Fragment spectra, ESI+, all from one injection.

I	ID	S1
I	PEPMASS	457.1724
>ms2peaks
Peak: 84.0814, Intensity: 5
Peak: 129.1044, Intensity: 7
Peak: 217.1046, Intensity: 9
Peak: 243.1221, Intensity: 6
Peak: 261.1324, Intensity: 8 "C10H22NaO6+"
Peak: 281.0677, Intensity: 8 "C8H18NaO7S+"
Peak: 305.1534, Intensity: 7
Peak: 307.0836, Intensity: 14 "C10H20NaO7S+"
Peak: 325.0928, Intensity: 15
Peak: 331.1736, Intensity: 6 "C14H28NaO7+"
Peak: 349.1842, Intensity: 69 "C14H30NaO8+"
Peak: 350.1895, Intensity: 12
Peak: 351.1074, Intensity: 12
Peak: 369.1204, Intensity: 12 "C12H26NaO9S+ loss of C4H8O2"
Peak: 370.1280, Intensity: 6
Peak: 395.1313, Intensity: 7
Peak: 413.1425, Intensity: 10
Peak: 457.1713, Intensity: 100 "C16H34NaO11S+ precursor"
Assignment: Likely O=S(=O)(O)CCOCCOCCOCCOCCOCCOCCOCCO (C16H34O11S, [M+Na]+). Estimated probability 0.75. RT = 2.5 min.
Possible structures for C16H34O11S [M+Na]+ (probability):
- O=S(=O)(O)CCOCCOCCOCCOCCOCCOCCOCCO, p=0.75
- not listed, p=0.25

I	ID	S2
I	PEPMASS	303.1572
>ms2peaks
Peak: 72.0826, Intensity: 4
Peak: 79.0574, Intensity: 3
Peak: 134.0476, Intensity: 7 "C5H4N5+"
Peak: 143.1197, Intensity: 4
Peak: 147.0677, Intensity: 3
Peak: 151.0737, Intensity: 78
Peak: 152.0735, Intensity: 4
Peak: 189.0889, Intensity: 100 "C8H9N6+"
Peak: 190.0909, Intensity: 9
Peak: 207.0981, Intensity: 10
Peak: 247.1317, Intensity: 7 "C11H15N6O+ loss of C3H4O"
Assignment: Likely formula C14H18N6O2 ([M+H]+, ion C14H19N6O2+). Estimated probability 0.80. RT = 2.4 min

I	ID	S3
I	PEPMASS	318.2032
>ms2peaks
Peak: 84.0826, Intensity: 8
Peak: 110.0743, Intensity: 7
Peak: 114.0955, Intensity: 14
Peak: 120.0816, Intensity: 6 "C8H10N+"
Peak: 132.1031, Intensity: 5 "C6H14NO2+"
Peak: 141.1037, Intensity: 8 "C7H13N2O+"
Peak: 159.1134, Intensity: 100 "C7H15N2O2+"
Peak: 160.1163, Intensity: 8
Peak: 203.0823, Intensity: 6
Peak: 223.1079, Intensity: 8 "C11H15N2O3+ loss of C3H13NO2"
Peak: 303.1405, Intensity: 10
Assignment: Likely formula C14H27N3O5 ([M+H]+, ion C14H28N3O5+). A better scan would help confirm this. Estimated probability 0.91. RT = 2.3 min.
Possible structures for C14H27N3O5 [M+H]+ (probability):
- Ser-Val-Leu, CC(C)CC(NC(=O)C(NC(=O)C(N)CO)C(C)C)C(=O)O, p=0.07
- Ser-Val-Ile, CCC(C)C(NC(=O)C(NC(=O)C(N)CO)C(C)C)C(=O)O, p=0.05
- Ser-Leu-Val, CC(C)CC(NC(=O)C(N)CO)C(=O)NC(C(=O)O)C(C)C, p=0.03
- not listed, p=0.85

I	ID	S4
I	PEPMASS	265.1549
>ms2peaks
Peak: 93.0718, Intensity: 3
Peak: 103.0553, Intensity: 18 "C8H7+"
Peak: 120.0821, Intensity: 100 "C8H10N+"
Peak: 121.0843, Intensity: 10
Assignment: Tentatively Phenylalanylvaline, CC(C)C(NC(=O)C(N)Cc1ccccc1)C(=O)O or a related isomer (C14H20N2O3, [M+H]+). Estimated probability 0.67. RT = 1.6 min.
Possible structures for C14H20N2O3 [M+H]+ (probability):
- Phenylalanylvaline, CC(C)C(NC(=O)C(N)Cc1ccccc1)C(=O)O, p=0.67
- not listed, p=0.33

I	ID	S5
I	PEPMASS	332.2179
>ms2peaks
Peak: 72.0831, Intensity: 4
Peak: 84.0477, Intensity: 4
Peak: 84.0820, Intensity: 9 "C5H10N+"
Peak: 86.0970, Intensity: 44 "C5H12N+"
Peak: 110.0722, Intensity: 7 "C5H8N3+"
Peak: 120.0820, Intensity: 13 "C8H10N+"
Peak: 124.0894, Intensity: 4
Peak: 128.1087, Intensity: 21
Peak: 129.1024, Intensity: 8 "C6H13N2O+"
Peak: 155.0716, Intensity: 4
Peak: 156.1072, Intensity: 5
Peak: 159.0731, Intensity: 4
Peak: 173.1292, Intensity: 100 "C8H17N2O2+"
Peak: 174.1298, Intensity: 13
Peak: 175.1196, Intensity: 4
Peak: 189.0855, Intensity: 5
Peak: 201.1207, Intensity: 8
Assignment: Tentatively Ser-Ile-Leu, CCC(C)C(NC(=O)C(N)CO)C(=O)NC(CC(C)C)C(=O)O or a related isomer (C15H29N3O5, [M+H]+). Estimated probability 0.51. RT = 3.0 min.
Possible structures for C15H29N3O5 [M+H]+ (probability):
- Ser-Ile-Ile, CCC(C)C(NC(=O)C(NC(=O)C(N)CO)C(C)CC)C(=O)O, p=0.16
- Ser-Ile-Leu, CCC(C)C(NC(=O)C(N)CO)C(=O)NC(CC(C)C)C(=O)O, p=0.10
- Ser-Leu-Leu, CC(C)CC(NC(=O)C(CC(C)C)NC(=O)C(N)CO)C(=O)O, p=0.04
- Ser-Leu-Ile, CCC(C)C(NC(=O)C(CC(C)C)NC(=O)C(N)CO)C(=O)O, p=0.04
- not listed, p=0.66

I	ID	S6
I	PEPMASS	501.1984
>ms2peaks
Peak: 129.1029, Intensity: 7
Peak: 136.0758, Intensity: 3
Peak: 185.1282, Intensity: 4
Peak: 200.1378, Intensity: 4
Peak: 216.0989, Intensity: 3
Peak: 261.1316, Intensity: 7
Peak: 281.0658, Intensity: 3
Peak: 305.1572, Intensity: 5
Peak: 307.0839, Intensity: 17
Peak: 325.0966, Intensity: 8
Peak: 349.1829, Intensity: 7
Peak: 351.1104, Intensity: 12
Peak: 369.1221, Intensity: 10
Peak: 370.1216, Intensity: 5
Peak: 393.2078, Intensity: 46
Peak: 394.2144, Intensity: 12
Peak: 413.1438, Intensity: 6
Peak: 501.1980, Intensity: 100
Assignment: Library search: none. No confident formula. RT = 2.7 min

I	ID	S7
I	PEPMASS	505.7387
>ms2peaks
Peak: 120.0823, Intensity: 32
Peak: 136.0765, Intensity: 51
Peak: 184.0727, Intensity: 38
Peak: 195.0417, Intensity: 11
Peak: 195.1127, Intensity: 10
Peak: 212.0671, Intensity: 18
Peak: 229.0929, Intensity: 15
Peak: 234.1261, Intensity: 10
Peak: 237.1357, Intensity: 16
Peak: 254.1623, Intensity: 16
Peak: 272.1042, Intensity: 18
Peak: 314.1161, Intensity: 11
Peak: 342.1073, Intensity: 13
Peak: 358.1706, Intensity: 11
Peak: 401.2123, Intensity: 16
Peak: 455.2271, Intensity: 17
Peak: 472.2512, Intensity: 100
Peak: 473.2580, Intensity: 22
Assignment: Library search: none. No confident formula. Small ions: 120.0823 C8H10N+. Possible markers: 120.0823 (phenylalanine immonium). RT = 2.8 min

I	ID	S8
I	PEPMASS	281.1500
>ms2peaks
Peak: 72.0828, Intensity: 6
Peak: 84.0853, Intensity: 4
Peak: 91.0559, Intensity: 34
Peak: 110.0726, Intensity: 9
Peak: 116.0719, Intensity: 4 "C5H10NO2+"
Peak: 119.0501, Intensity: 26 "C8H7O+"
Peak: 121.0680, Intensity: 5
Peak: 123.0435, Intensity: 9
Peak: 136.0766, Intensity: 100 "C8H10NO+"
Peak: 147.0426, Intensity: 8
Peak: 165.0545, Intensity: 7
Assignment: Tentatively Tyrosyl-Valine, CC(C)C(NC(=O)C(N)Cc1ccc(O)cc1)C(=O)O or a related isomer (C14H20N2O4, [M+H]+). A better scan would help confirm this. Estimated probability 0.50. RT = 0.7 min.
Possible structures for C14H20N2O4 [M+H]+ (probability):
- Tyrosyl-Valine, CC(C)C(NC(=O)C(N)Cc1ccc(O)cc1)C(=O)O, p=0.50
- Val-Tyr, CC(C)C(N)C(=O)NC(Cc1ccc(O)cc1)C(=O)O, p=0.04
- not listed, p=0.46

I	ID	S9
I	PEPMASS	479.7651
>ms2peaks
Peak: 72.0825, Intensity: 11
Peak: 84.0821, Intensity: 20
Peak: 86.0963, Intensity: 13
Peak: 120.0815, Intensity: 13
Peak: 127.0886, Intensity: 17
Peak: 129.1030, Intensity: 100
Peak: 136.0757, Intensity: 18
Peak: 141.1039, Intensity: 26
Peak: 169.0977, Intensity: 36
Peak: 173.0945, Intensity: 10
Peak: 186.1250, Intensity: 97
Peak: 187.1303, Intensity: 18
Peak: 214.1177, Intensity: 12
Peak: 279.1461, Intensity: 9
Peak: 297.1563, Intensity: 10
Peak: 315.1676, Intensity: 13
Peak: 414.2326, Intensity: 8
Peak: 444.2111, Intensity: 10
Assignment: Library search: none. No confident formula. Small ions: 141.1039 C7H13N2O+, 120.0815 C8H10N+, 86.0963 C5H12N+, 84.0821 C5H10N+. Possible markers: 84.0821 (lysine or pipecolate immonium). RT = 2.8 min

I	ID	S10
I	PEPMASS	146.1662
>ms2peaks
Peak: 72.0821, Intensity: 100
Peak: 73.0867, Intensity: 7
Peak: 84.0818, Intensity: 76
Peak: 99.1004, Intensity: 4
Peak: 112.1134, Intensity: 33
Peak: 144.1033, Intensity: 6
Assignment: Tentative composition C7H20N3+. A better scan would help confirm this. Much of the strong signal is not assigned to this ion. RT = 0.3 min

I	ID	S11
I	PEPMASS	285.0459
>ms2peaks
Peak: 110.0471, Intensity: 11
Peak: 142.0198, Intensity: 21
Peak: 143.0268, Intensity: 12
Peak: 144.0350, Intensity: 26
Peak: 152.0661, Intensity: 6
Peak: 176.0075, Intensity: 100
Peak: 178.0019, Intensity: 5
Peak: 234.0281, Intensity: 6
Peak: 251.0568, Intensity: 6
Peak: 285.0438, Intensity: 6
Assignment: Tentatively Nc1nc(N)nc(SSc2nc(N)nc(N)n2)n1 (C6H8N10S2, [M+H]+). Estimated probability 0.60. RT = 1.4 min.
Possible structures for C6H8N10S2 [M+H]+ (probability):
- Nc1nc(N)nc(SSc2nc(N)nc(N)n2)n1, p=0.60
- Nc1nc(N=CSSC=Nc2n[nH]c(N)n2)n[nH]1 (in silico), p=0.04
- not listed, p=0.36

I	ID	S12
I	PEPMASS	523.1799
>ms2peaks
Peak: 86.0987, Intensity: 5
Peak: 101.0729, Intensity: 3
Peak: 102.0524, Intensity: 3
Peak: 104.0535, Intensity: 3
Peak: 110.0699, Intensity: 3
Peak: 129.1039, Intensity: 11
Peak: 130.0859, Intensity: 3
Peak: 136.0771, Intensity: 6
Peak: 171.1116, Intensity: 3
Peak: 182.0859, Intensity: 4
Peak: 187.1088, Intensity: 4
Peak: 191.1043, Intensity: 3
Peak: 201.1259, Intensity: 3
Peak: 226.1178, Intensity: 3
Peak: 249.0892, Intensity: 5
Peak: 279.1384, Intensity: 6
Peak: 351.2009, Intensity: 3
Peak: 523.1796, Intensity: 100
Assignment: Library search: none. No confident formula. Small ions: 136.0771 C8H10NO+, 129.1039 C6H13N2O+. Possible markers: 136.0771 (tyrosine immonium). RT = 2.7 min

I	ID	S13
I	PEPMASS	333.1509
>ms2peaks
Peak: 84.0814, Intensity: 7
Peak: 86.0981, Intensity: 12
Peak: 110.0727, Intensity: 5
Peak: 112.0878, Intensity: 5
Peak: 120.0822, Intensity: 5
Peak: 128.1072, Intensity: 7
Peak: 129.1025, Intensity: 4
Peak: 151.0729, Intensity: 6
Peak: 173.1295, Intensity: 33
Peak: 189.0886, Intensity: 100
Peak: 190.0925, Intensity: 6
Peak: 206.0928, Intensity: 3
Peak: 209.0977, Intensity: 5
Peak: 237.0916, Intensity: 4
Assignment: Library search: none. No confident formula. Small ions: 120.0822 C8H10N+, 84.0814 C5H10N+. RT = 2.9 min

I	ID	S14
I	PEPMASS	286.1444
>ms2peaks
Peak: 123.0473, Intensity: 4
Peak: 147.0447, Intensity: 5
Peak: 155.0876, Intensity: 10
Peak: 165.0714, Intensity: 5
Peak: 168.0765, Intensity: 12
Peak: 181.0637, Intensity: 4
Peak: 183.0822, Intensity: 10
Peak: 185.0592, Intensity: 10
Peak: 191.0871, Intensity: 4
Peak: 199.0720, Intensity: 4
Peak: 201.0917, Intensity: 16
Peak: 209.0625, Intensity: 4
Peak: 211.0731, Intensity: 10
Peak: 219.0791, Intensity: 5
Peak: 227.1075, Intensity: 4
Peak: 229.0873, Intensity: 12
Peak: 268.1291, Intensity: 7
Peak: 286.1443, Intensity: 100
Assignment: Ion formula C17H20NO3+; adduct and structure open. A better scan would help confirm this. RT = 0.5 min

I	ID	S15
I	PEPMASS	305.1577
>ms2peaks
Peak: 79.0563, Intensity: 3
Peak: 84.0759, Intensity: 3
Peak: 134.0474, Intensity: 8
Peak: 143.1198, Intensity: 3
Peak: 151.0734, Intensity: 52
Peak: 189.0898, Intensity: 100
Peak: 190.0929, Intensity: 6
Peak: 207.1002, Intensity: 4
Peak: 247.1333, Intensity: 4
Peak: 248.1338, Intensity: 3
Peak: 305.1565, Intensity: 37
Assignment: Likely Hexaethylene glycol, OCCOCCOCCOCCOCCOCCO (C12H26O7, [M+Na]+). This ion alone may not settle the call. Estimated probability 0.71. RT = 2.3 min

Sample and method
Organism: Homo sapiens
MS platform: maXis
Preparation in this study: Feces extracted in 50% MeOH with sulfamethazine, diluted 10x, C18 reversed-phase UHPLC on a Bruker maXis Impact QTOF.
Extract: 50% methanol
Clinical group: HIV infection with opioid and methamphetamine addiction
Treatment: with buffer
Method: C18 RP-UHPLC, Bruker maXis Impact
Material: feces
Project: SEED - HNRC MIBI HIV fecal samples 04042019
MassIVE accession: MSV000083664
